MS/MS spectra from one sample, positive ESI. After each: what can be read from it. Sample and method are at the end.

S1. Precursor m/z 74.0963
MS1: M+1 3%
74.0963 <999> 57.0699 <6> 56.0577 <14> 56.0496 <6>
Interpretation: The ion is C4H12N+. tR 619 s. Energy setting: 60.

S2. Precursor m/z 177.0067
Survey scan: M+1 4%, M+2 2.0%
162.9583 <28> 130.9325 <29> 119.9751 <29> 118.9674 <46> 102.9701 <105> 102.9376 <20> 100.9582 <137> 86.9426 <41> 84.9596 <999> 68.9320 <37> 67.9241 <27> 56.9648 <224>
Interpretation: Likely inorganic or metal-containing ion. Confidence 0.80. tR 622 s. Energy setting: 60.

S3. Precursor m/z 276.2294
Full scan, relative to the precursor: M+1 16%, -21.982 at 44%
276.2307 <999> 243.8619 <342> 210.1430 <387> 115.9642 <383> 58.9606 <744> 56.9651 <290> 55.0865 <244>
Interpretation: The ion is C16H31NNaO+. Another ion of the same compound would help confirm this. Much of the strong signal is not assigned to this ion. tR 623 s. Energy setting: 60.

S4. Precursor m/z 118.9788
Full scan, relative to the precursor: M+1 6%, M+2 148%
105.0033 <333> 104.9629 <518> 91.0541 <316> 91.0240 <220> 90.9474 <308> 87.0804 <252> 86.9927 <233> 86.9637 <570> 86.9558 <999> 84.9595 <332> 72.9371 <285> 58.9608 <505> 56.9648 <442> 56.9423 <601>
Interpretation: Likely inorganic or metal-containing ion. Confidence 0.80. tR 626 s. Energy setting: 60.

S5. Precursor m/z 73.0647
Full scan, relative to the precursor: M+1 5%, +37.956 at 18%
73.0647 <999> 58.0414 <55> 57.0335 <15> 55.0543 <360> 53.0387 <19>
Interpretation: Ion C4H9O+, likely [M+H]+ of C4H8O; structure open. Class: Organooxygen compounds. Confidence 0.95. tR 627 s. Energy setting: 60.
Annotated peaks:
- 55.0543 C4H7+ (H2O lost)
- 57.0335 C3H5O+ (CH4 lost)
- 73.0647 C4H9O+ (precursor)
Chance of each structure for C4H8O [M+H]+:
- Butanone, CCC(C)=O: 0.29
- 2-methylpropanal, CC(C)C=O: 0.11
- not listed: 0.60

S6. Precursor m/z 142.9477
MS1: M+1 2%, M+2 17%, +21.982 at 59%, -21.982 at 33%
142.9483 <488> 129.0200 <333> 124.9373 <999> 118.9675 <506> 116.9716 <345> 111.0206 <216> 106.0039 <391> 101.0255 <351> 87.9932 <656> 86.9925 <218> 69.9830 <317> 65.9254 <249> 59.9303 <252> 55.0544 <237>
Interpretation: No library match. No formula scored well. Losses from the precursor: H2O to 124.9373. tR 627 s. Energy setting: 60.

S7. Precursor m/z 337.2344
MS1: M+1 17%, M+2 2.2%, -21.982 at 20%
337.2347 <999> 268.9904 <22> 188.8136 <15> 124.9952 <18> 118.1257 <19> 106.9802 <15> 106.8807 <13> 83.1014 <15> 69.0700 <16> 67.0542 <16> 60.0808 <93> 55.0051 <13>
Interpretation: The ion is C18H34NaO4+. Another ion of the same compound would help confirm this. tR 628 s. Energy setting: 60.

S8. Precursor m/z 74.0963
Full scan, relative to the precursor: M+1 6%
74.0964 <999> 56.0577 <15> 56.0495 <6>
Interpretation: The ion is C4H12N+. A better scan would help confirm this. tR 628 s. Energy setting: 60.

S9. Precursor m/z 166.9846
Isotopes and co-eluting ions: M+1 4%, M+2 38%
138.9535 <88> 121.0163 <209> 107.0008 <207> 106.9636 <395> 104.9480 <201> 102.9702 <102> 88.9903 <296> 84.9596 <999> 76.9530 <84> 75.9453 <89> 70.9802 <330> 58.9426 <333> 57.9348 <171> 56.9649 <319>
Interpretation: Likely inorganic or metal-containing ion. Confidence 0.80. tR 630 s. Energy setting: 60.

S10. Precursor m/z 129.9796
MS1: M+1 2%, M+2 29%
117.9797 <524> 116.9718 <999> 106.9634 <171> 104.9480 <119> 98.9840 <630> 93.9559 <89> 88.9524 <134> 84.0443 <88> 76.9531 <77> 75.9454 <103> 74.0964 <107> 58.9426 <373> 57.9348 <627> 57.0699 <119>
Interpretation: Likely inorganic or metal-containing ion. Confidence 0.80. tR 631 s. Energy setting: 60.

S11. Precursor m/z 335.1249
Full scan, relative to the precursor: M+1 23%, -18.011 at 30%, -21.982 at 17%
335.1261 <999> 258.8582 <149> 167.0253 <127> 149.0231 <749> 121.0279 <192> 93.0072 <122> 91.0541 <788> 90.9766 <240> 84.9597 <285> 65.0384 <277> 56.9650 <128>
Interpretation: [M+Na]+ of C19H20O4; a weak lead is Benzyl butyl phthalate, CCCCOC(=O)c1ccccc1C(=O)OCc1ccccc1 or something close to it. Confidence 0.69. tR 632 s. Energy setting: 60.
Annotated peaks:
- 65.0384 C5H5+
- 91.0541 C7H7+
- 121.0279 C7H5O2+
- 149.0231 C8H5O3+
- 335.1261 C19H20NaO4+ (precursor)
Chance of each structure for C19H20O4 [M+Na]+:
- Benzyl butyl phthalate, CCCCOC(=O)c1ccccc1C(=O)OCc1ccccc1: 0.69
- not listed: 0.31

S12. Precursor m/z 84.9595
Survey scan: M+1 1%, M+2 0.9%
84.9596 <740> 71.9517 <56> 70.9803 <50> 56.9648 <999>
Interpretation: Likely inorganic or metal-containing ion. Confidence 0.80. tR 633 s. Energy setting: 60.

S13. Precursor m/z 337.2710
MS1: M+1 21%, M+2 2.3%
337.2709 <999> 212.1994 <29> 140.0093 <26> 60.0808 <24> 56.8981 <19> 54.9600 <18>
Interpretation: The ion is C19H38NaO3+. Another ion of the same compound would help confirm this. tR 635 s. Energy setting: 60.

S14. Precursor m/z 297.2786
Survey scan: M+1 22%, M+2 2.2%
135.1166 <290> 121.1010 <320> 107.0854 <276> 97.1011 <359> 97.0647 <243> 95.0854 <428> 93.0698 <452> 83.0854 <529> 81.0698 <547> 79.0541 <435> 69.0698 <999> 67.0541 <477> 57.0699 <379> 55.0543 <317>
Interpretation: A weak lead: FA 18:1 methyl ester, C19H36O2, [M+H]+. Confidence 0.65. tR 635 s. Energy setting: 60.
Annotated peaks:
- 55.0543 C4H7+
- 57.0699 C4H9+
- 67.0541 C5H7+
- 69.0698 C5H9+
- 79.0541 C6H7+
- 81.0698 C6H9+
- 83.0854 C6H11+
- 93.0698 C7H9+
- 95.0854 C7H11+
- 97.0647 C6H9O+
- 97.1011 C7H13+
- 107.0854 C8H11+
- 121.1010 C9H13+
- 135.1166 C10H15+

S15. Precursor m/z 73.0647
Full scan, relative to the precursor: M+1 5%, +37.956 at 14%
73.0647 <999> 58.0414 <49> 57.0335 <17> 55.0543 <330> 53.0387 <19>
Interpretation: Ion C4H9O+, likely [M+H]+ of C4H8O; structure open. Class: Organooxygen compounds. Confidence 0.95. tR 636 s. Energy setting: 60.
Annotated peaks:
- 55.0543 C4H7+ (H2O lost)
- 57.0335 C3H5O+ (CH4 lost)
- 73.0647 C4H9O+ (precursor)
Chance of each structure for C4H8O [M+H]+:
- Butanone, CCC(C)=O: 0.29
- 2-methylpropanal, CC(C)C=O: 0.11
- not listed: 0.60

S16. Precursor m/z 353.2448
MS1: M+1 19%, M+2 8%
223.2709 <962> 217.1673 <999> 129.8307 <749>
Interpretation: The ion is C19H38KO3+. Another ion of the same compound would help confirm this. Much of the strong signal is not assigned to this ion. tR 636 s. Energy setting: 60.

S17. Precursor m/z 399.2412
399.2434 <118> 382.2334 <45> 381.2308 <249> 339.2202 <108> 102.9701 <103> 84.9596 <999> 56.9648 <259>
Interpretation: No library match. No formula scored well. The spectrum may be mixed. tR 636 s. Energy setting: 60.

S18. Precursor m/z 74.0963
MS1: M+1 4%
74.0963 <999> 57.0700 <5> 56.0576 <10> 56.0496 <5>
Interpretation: The ion is C4H12N+. tR 637 s. Energy setting: 60.

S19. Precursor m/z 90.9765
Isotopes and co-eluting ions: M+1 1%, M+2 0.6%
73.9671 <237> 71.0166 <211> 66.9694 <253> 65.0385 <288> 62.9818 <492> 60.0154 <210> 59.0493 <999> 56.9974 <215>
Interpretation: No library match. No formula scored well. Losses from the precursor: CO to 62.9818. tR 640 s. Energy setting: 60.

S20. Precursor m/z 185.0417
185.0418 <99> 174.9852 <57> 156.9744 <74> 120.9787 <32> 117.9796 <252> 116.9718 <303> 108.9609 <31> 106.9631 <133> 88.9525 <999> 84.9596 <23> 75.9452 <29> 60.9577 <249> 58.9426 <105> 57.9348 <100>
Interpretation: Likely inorganic or metal-containing ion. Confidence 0.80. The spectrum may be mixed. tR 641 s. Energy setting: 60.

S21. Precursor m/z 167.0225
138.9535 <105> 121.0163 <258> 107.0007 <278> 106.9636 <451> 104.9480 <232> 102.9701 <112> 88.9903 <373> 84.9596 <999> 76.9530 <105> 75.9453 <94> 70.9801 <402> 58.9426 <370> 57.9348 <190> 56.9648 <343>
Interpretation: Likely inorganic or metal-containing ion. Confidence 0.80. The spectrum may be mixed. tR 641 s. Energy setting: 60.

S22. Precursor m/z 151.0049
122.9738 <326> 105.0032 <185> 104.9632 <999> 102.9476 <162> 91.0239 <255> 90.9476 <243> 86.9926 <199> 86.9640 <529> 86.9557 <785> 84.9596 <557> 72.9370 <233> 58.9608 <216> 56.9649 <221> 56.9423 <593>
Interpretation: Likely inorganic or metal-containing ion. Confidence 0.80. The spectrum may be mixed. tR 641 s. Energy setting: 60.

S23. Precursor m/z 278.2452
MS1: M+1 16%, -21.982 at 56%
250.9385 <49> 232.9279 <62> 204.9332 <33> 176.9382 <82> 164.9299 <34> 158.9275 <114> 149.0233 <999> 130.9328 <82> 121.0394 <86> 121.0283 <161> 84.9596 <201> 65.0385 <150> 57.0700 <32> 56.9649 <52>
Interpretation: The ion is C16H33NNaO+. Another ion of the same compound would help confirm this. tR 642 s. Energy setting: 60.

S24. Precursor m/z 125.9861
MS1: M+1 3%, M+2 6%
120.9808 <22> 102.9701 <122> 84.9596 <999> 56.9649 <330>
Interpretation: Likely calcium adduct ion: CaC3H4NO2+. Confidence 0.65. tR 643 s. Energy setting: 60.

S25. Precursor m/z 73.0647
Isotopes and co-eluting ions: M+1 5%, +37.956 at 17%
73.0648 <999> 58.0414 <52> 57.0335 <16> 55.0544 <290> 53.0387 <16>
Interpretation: Ion C4H9O+, likely [M+H]+ of C4H8O; structure open. Class: Organooxygen compounds. Confidence 0.95. tR 644 s. Energy setting: 60.
Annotated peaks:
- 55.0544 C4H7+ (H2O lost)
- 57.0335 C3H5O+ (CH4 lost)
- 73.0648 C4H9O+ (precursor)
Chance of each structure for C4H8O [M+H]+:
- Butanone, CCC(C)=O: 0.29
- 2-methylpropanal, CC(C)C=O: 0.11
- not listed: 0.60

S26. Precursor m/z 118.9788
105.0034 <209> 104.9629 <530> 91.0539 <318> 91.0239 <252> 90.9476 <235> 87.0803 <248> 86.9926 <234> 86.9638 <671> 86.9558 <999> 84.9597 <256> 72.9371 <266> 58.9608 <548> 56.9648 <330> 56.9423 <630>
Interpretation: Likely inorganic or metal-containing ion. Confidence 0.80. The spectrum may be mixed. tR 648 s. Energy setting: 60.

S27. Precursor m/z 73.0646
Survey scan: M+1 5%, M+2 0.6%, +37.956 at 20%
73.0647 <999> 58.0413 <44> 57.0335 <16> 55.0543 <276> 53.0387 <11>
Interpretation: Ion C4H9O+, likely [M+H]+ of C4H8O; structure open. Class: Organooxygen compounds. Confidence 0.95. tR 653 s. Energy setting: 60.
Annotated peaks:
- 55.0543 C4H7+ (H2O lost)
- 57.0335 C3H5O+ (CH4 lost)
- 73.0647 C4H9O+ (precursor)
Chance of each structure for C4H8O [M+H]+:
- Butanone, CCC(C)=O: 0.29
- 2-methylpropanal, CC(C)C=O: 0.11
- not listed: 0.60

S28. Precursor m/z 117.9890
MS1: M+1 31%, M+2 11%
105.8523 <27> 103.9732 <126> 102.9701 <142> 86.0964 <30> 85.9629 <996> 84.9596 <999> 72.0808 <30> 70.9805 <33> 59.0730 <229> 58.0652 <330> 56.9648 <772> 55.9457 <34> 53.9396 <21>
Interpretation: Likely inorganic or metal-containing ion. Confidence 0.80. tR 656 s. Energy setting: 60.

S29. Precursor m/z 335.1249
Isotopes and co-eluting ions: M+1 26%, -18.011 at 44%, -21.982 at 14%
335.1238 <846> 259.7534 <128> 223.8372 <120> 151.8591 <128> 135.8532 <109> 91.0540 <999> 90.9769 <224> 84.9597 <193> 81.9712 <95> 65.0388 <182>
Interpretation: Likely Benzyl butyl phthalate, CCCCOC(=O)c1ccccc1C(=O)OCc1ccccc1 or a close isomer (C19H20O4, [M+Na]+). Class: Benzene and substituted derivatives. Confidence 0.84. tR 659 s. Energy setting: 60.
Annotated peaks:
- 65.0388 C5H5+
- 91.0540 C7H7+
- 335.1238 C19H20NaO4+ (precursor)
Chance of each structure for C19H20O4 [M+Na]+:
- Benzyl butyl phthalate, CCCCOC(=O)c1ccccc1C(=O)OCc1ccccc1: 0.84
- not listed: 0.16

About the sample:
Instrument: Thermo Q Exactive Orbitrap
Sample metadata: method: positive mode; material: cytokinins mix; run type: standard; chromatography: Reversed phase; ACQUITY UPLC BEH C18 (100 x 2.1mm,1.7um)
Project: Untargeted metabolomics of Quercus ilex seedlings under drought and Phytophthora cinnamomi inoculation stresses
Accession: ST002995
